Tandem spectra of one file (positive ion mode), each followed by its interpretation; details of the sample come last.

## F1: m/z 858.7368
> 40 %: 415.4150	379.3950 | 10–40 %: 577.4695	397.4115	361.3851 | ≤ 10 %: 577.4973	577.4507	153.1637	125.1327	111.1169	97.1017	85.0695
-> Low-mass fragments fit 125.1327 C9H17+, 97.1017 C7H13+. RT = 533 s

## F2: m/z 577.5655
> 40 %: 296.2981 [C19H38NO+]	282.2834 | 10–40 %: 512.5078	296.2438	283.2717	279.2668 [C19H35O+]	256.2604	135.1173 [C10H15+]	97.1027 [C7H13+] | ≤ 10 %: 379.3915 [C26H51O+ (C11H22N2O lost)]	335.2547	265.2538 [C18H33O+]	261.2635	247.2603	247.2292	226.2147	212.1940	149.0221	121.1054	109.1012	107.0892	100.0782	95.0872 [C7H11+]	83.0853 [C6H11+]	81.0719	69.0723
-> Ion formula probably C37H73N2O2+. Confidence 0.54. RT = 539 s

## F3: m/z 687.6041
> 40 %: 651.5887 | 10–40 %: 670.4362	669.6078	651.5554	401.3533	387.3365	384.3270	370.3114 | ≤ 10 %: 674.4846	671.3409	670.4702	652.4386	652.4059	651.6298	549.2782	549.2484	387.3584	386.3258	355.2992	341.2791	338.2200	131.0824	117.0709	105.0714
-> Tentative formulas, best first: C43H79N2O4+ (score 0.15, explains 64%). RT = 543 s

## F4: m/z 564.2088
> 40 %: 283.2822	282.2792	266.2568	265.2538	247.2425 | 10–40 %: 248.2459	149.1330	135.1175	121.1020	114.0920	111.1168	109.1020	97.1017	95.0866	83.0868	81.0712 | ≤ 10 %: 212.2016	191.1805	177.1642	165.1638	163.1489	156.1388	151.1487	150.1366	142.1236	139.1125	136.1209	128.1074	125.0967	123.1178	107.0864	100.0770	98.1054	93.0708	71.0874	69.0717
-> Low-mass fragments fit 163.1489 C12H19+, 149.1330 C11H17+, 135.1175 C10H15+, 123.1178 C9H15+, 121.1020 C9H13+, 111.1168 C8H15+, 109.1020 C8H13+, 107.0864 C8H11+, 100.0770 C5H10NO+, 97.1017 C7H13+, 95.0866 C7H11+, 83.0868 C6H11+, 81.0712 C6H9+. RT = 533 s

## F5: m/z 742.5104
> 40 %: 742.5095 [C40H72NO11+ precursor] | 10–40 %: 675.4457 [C39H63O9+ (CH9NO2 lost)]	657.4373 [C39H61O8+ (CH11NO3 lost)]	639.4270 [C39H59O7+ (CH13NO4 lost)] | ≤ 10 %: 693.4736	693.4506	621.4150	531.3315	515.3381	497.3218	461.3271 [C28H45O5+]	449.2894 [C26H41O6+]	443.3145	407.2805 [C24H39O5+]	389.2716	349.2330	331.2245 [C21H31O3+]	321.2058 [C19H29O4+]	265.1812 [C16H25O3+]	149.0960	125.0969 [C8H13O+]
-> Tentatively Nigericin, COC1CC(CC2CCC(C)C(C(C)C(=O)O)O2)OC2(OC(C)(C3CCC(C)(C4OC(C5OC(O)(CO)C(C)CC5C)CC4C)O3)CC2C)C1C (C40H68O11, [M+NH4]+). Confidence 0.52. RT = 546 s.
Ranked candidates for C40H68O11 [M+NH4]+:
  Nigericin, COC1CC(CC2CCC(C)C(C(C)C(=O)O)O2)OC2(OC(C)(C3CCC(C)(C4OC(C5OC(O)(CO)C(C)CC5C)CC4C)O3)CC2C)C1C (0.52)
  Abierixin, COC1CC(CC(O)CCC(C)C=C(C)C(=O)O)OC2(OC(C)(C3CCC(C)(C4OC(C5OC(O)(CO)C(C)CC5C)CC4C)O3)CC2C)C1C (0.14)
  none of these (0.34)

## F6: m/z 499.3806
> 40 %: 499.3872	327.2870	191.1800 | 10–40 %: 481.3867	439.3585	189.1623	147.1163	135.1207	95.0899 | ≤ 10 %: 249.2073	249.1727	203.1783	149.1310	139.1455	135.0807	121.1052	107.0870	97.1041	97.0638	91.0608	89.0601	81.0694	80.0559	46.0682
-> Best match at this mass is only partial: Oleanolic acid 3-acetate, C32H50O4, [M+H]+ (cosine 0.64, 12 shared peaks). Neutral losses: C2H4O2 to 439.3585. Low-mass fragments fit 89.0601 C4H9O2+. RT = 543 s

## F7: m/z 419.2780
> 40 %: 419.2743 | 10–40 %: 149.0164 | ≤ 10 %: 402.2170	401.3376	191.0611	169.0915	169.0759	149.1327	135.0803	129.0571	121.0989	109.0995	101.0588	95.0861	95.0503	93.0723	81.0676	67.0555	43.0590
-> Low-mass fragments fit 95.0861 C7H11+, 67.0555 C5H7+. RT = 543 s

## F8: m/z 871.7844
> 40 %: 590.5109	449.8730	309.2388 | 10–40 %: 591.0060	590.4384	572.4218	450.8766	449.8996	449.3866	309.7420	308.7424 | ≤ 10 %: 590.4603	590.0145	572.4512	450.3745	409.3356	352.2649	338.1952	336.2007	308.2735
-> Ion formula probably C56H103O6+. A better scan would help confirm this. Some main peaks are unassigned, so the spectrum may be mixed. RT = 531 s

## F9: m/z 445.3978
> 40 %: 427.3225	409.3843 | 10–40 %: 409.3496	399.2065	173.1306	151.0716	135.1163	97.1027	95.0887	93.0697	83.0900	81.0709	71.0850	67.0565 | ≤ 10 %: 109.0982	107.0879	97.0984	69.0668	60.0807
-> Low-mass fragments fit 97.1027 C7H13+, 81.0709 C6H9+, 71.0850 C5H11+, 60.0807 C3H10N+. RT = 541 s

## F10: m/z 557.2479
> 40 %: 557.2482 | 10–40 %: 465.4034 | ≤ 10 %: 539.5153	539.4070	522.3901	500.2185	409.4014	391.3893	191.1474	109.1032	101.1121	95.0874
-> Ion formula probably C32H38NaO7+. This ion alone may not settle the call. RT = 543 s

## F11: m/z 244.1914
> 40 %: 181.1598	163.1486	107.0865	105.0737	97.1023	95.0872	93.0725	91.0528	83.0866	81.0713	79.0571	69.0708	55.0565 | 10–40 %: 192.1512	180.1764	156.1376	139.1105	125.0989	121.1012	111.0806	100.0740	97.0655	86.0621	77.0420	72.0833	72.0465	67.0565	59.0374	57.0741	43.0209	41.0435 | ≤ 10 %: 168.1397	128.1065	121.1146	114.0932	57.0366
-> The ion is C13H26NO3+. RT = 540 s

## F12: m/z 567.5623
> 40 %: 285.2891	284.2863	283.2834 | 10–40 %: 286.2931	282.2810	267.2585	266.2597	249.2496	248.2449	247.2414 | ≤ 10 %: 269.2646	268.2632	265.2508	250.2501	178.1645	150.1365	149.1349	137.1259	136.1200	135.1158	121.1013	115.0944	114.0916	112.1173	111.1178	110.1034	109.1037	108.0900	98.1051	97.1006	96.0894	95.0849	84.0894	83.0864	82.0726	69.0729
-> The ion at 284.2863 would be the monomer if this is a proton-bound dimer. Low-mass fragments fit 111.1178 C8H15+, 97.1006 C7H13+, 83.0864 C6H11+. RT = 527 s

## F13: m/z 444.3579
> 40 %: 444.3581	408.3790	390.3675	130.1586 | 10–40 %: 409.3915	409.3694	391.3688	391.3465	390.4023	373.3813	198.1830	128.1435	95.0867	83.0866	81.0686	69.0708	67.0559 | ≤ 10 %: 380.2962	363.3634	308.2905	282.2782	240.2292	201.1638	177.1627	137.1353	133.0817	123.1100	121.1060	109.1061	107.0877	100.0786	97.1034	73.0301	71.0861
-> Neutral losses: HCl to 408.3790. Low-mass fragments fit 130.1586 C8H20N+, 128.1435 C8H18N+, 95.0867 C7H11+, 83.0866 C6H11+, 69.0708 C5H9+, 67.0559 C5H7+. RT = 536 s

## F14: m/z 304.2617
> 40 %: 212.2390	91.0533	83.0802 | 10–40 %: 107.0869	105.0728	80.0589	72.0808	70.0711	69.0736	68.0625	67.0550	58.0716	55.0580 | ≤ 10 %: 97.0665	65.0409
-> Low-mass fragments fit 97.0665 C6H9O+, 72.0808 C4H10N+, 67.0550 C5H7+. RT = 527 s

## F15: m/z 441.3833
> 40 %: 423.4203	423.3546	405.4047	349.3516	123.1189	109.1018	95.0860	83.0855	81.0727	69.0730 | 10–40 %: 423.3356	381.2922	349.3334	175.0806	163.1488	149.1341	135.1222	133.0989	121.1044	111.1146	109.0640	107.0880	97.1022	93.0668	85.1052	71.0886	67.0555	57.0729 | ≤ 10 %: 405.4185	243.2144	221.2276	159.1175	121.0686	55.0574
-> Neutral losses: HCl to 405.4047. Low-mass fragments fit 163.1488 C12H19+, 159.1175 C12H15+, 149.1341 C11H17+, 109.1018 C8H13+, 97.1022 C7H13+, 95.0860 C7H11+, 83.0855 C6H11+, 67.0555 C5H7+. RT = 545 s

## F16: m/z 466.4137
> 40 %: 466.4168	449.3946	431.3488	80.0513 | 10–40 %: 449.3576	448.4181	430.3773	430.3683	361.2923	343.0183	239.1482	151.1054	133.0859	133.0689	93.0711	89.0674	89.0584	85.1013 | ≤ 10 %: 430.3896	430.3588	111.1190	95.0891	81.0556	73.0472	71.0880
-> Ion formula probably C25H56NO6+. A better scan would help confirm this. RT = 541 s

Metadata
Source given for the study: unidentified soil organisms
Instrument: TripleTOF 5600
This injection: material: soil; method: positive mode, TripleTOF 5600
Data set: Nitrogen deposition soil samples
